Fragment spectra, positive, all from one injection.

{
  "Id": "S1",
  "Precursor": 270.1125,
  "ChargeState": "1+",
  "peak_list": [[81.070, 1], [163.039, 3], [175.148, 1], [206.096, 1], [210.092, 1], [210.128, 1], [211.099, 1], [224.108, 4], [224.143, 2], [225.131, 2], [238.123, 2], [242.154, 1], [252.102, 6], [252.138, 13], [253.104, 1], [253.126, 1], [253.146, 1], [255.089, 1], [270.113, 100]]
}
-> Tentative composition C16H16NO3+. Eluted at 147 s.

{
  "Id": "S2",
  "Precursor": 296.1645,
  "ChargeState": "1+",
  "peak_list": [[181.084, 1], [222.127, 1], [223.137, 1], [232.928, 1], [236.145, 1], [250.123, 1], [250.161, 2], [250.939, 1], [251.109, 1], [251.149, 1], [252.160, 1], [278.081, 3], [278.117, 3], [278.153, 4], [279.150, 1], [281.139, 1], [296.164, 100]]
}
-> C19H22NO2+; most likely C19H21NO2 as [M+H]+. No structure assigned. Eluted at 148 s.

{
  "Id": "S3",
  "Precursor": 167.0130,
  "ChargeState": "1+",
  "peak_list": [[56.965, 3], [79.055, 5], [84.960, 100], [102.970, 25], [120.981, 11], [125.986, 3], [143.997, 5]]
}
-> Likely calcium adduct ion: CaC5H7N2O2+. Confidence 0.89. Eluted at 149 s.

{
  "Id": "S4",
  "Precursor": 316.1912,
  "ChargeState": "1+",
  "peak_list": [[81.070, 1], [100.039, 1], [102.092, 6, "C5H12NO+"], [121.065, 1, "C8H9O+"], [123.117, 3, "C9H15+"], [140.107, 3, "C8H14NO+"], [162.091, 1, "C10H12NO+"], [199.113, 1], [211.112, 1], [225.129, 1, "C16H17O+"], [253.123, 2, "C17H17O2+"], [254.118, 1], [256.097, 1], [256.133, 2, "C16H18NO2+"], [270.114, 3], [270.149, 8, "C17H20NO2+"], [270.185, 2, "C18H24NO+"], [271.134, 4, "C17H19O3+"], [280.134, 1], [297.165, 1], [298.074, 1], [298.108, 4], [298.143, 20], [298.180, 7, "C19H24NO2+"], [299.146, 2], [299.179, 1], [316.191, 100, "C19H26NO3+ (precursor)"]]
}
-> Tentative composition C19H26NO3+. Confidence 0.80. Eluted at 149 s.

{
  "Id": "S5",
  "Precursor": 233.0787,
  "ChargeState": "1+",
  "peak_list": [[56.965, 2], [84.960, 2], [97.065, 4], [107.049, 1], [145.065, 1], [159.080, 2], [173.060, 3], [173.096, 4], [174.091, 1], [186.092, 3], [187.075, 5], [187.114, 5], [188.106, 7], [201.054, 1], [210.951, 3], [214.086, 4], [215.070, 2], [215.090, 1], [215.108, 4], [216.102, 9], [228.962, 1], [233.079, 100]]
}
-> Ion formula C11H14NaO4+; adduct and structure open. This scan alone may not settle the call. Eluted at 149 s.

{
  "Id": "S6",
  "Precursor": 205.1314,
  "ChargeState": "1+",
  "peak_list": [[56.965, 4], [113.964, 5], [131.974, 2], [159.081, 7], [161.096, 2], [177.091, 2], [178.120, 67, "C9H17NNaO+"], [179.123, 4], [186.092, 4], [187.076, 6], [189.092, 4], [205.132, 100, "C10H18N2NaO+ (precursor)"]]
}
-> Tentative composition C10H18N2NaO+. This scan alone may not settle the call. Confidence 0.81. Eluted at 151 s.

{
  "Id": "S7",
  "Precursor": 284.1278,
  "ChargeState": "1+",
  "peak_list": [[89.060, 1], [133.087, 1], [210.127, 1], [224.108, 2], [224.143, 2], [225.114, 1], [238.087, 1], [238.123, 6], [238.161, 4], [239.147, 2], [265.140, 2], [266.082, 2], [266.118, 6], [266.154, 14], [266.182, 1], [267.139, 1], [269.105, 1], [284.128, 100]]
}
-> Neutral losses: H2O to 266.118, CH2O2 to 238.123. Fragments with one fitting formula: 89.060 C4H9O2+. No formula scored well. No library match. Eluted at 152 s.

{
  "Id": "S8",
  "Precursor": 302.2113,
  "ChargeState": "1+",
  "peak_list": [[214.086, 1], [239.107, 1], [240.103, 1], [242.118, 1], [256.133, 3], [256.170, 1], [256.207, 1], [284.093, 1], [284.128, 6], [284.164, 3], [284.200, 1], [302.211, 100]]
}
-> Tentative composition C19H28NO2+. This ion alone may not settle the call. Eluted at 153 s.

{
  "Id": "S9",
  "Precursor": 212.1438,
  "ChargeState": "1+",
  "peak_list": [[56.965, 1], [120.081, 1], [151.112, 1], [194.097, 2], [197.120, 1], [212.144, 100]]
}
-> C15H18N+; most likely C15H17N as [M+H]+. No structure assigned. Eluted at 153 s.

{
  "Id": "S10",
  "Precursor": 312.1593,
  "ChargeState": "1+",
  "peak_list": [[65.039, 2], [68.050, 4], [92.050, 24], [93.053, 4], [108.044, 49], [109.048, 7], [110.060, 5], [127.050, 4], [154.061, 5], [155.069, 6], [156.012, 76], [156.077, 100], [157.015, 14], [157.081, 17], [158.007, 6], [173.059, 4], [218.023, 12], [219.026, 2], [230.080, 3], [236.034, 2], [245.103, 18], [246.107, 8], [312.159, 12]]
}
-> Tentative composition C19H22NO3+. Eluted at 155 s.

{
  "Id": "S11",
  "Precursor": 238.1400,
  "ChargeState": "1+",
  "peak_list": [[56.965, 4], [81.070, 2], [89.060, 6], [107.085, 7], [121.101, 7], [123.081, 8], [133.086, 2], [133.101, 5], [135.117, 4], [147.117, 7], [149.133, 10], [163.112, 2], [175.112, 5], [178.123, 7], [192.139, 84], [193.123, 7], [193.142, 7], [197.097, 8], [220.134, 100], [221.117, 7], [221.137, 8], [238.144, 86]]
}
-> Fragments with one fitting formula: 89.060 C4H9O2+. No formula scored well. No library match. Eluted at 155 s.

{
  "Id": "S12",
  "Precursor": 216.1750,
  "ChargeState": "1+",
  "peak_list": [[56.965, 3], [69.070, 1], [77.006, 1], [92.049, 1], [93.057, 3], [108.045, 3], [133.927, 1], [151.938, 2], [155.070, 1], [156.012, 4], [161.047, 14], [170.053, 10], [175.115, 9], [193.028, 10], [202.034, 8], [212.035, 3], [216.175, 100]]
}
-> Tentative composition C15H22N+. Eluted at 156 s.

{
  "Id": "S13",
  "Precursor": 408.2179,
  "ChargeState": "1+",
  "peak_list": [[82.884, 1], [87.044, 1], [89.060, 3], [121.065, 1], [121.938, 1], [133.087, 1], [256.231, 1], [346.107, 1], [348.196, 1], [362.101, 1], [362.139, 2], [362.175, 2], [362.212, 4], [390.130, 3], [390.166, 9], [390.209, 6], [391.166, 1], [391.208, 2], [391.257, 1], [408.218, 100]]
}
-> Neutral losses: H2O to 390.209, CH2O2 to 362.212, C2H6O to 362.175. Fragments with one fitting formula: 133.087 C6H13O3+, 89.060 C4H9O2+, 87.044 C4H7O2+. Commonly read as 89.060 (polyethylene glycol unit), though other structures fit. No formula scored well. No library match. Eluted at 157 s.

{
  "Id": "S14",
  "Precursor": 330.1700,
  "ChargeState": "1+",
  "peak_list": [[147.080, 2], [199.112, 2, "C14H15O+"], [221.154, 3, "C14H21O2+"], [225.128, 4, "C16H17O+"], [253.124, 2], [256.133, 2], [256.171, 2], [266.119, 1], [266.154, 2], [267.138, 5, "C18H19O2+"], [268.134, 2], [270.114, 2], [270.150, 5, "C17H20NO2+"], [284.129, 15, "C17H18NO3+"], [284.165, 23, "C18H22NO2+"], [284.200, 7], [285.151, 10], [288.161, 1], [294.113, 2], [294.150, 1], [298.144, 1], [311.144, 2], [311.178, 2], [312.123, 18], [312.159, 56, "C19H22NO3+"], [312.196, 17], [313.165, 4], [330.169, 100, "C19H24NO4+ (precursor)"]]
}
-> C19H24NO4+; most likely C19H23NO4 as [M+H]+. No structure assigned. Confidence 0.71. Eluted at 157 s.
Ranked candidates for C19H23NO4 [M+H]+: Naloxol, C=CCN1CCC23c4c5ccc(O)c4OC2C(O)CCC3(O)C1C5 (0.13); other (0.87)

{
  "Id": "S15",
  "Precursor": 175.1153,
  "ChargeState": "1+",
  "peak_list": [[55.055, 8, "C4H7+"], [57.070, 10, "C4H9+"], [58.995, 2, "C2H3S+"], [61.011, 1], [62.990, 5, "CH3OS+"], [67.055, 2, "C5H7+"], [69.070, 44, "C5H9+"], [70.074, 1], [71.086, 2, "C5H11+"], [73.011, 3, "C3H5S+"], [75.027, 2], [77.006, 35, "C2H5OS+"], [79.022, 2, "C2H7OS+"], [81.070, 6, "C6H9+"], [83.086, 22, "C6H11+"], [87.026, 2, "C4H7S+"], [91.021, 10, "C3H7OS+"], [97.101, 6, "C7H13+"], [101.042, 3, "C5H9S+"], [105.037, 5, "C4H9OS+"], [115.058, 2, "C6H11S+"], [119.053, 2, "C5H11OS+"], [123.117, 3, "C9H15+"], [125.132, 2], [151.938, 3], [175.115, 100, "C9H19OS+ (precursor)"]]
}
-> C9H19OS+; most likely C9H18OS as [M+H]+. No structure assigned. Confidence 0.78. Eluted at 158 s.

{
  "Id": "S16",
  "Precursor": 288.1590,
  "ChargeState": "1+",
  "peak_list": [[228.103, 2, "C14H14NO2+"], [228.139, 1, "C15H18NO+"], [242.118, 3, "C15H16NO2+"], [242.154, 5, "C16H20NO+"], [242.190, 2], [265.104, 1], [270.113, 3], [270.149, 5, "C17H20NO2+"], [270.185, 7], [271.186, 1], [288.160, 100, "C17H22NO3+ (precursor)"]]
}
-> Ion formula C17H22NO3+; adduct and structure open. Confidence 0.95. Eluted at 158 s.

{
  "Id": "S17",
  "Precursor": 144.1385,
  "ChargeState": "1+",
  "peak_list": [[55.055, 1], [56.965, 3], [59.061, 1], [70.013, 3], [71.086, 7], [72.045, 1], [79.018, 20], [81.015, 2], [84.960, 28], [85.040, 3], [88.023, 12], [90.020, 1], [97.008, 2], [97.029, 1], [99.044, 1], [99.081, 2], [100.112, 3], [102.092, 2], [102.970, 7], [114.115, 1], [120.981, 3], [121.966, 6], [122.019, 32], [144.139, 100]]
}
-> Tentative composition C8H18NO+. Eluted at 160 s.

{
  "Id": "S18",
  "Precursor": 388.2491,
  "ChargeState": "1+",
  "peak_list": [[59.050, 1, "C3H7O+"], [87.044, 1, "C4H7O2+"], [89.060, 4], [121.066, 1, "C8H9O+"], [133.087, 1], [147.083, 1], [162.092, 1, "C10H12NO+"], [188.056, 1], [247.113, 1], [268.099, 1], [314.119, 1], [324.161, 1], [324.196, 1, "C21H26NO2+"], [329.177, 1, "C20H25O4+"], [342.207, 3, "C21H28NO3+"], [342.245, 7, "C22H32NO2+"], [343.247, 1], [353.140, 1], [369.222, 3], [370.072, 1], [370.107, 2], [370.141, 6], [370.202, 5], [370.240, 12, "C23H32NO3+"], [371.144, 3], [371.190, 1], [371.238, 3], [388.251, 100, "C23H34NO4+ (precursor)"]]
}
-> Tentative composition C23H34NO4+. Confidence 0.66. Eluted at 161 s.

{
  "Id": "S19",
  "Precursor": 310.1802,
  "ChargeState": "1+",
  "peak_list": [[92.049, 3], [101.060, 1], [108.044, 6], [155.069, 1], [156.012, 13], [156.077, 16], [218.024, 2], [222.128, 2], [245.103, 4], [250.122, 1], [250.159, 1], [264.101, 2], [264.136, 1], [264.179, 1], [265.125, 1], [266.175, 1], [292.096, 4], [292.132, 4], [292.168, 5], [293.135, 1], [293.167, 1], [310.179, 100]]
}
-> Fragments with one fitting formula: 92.049 C6H6N+. Ranked ion formulas (unconfirmed): C12H28N3O4S+ (score 0.34, explains 57%). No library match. Eluted at 162 s.

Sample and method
Source given for the study: environmental samples
MS platform: Q Exactive
Preparation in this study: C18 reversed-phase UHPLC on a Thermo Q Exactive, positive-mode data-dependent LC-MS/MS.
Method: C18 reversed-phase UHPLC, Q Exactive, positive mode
Dataset: EMP 500 Metabolomics
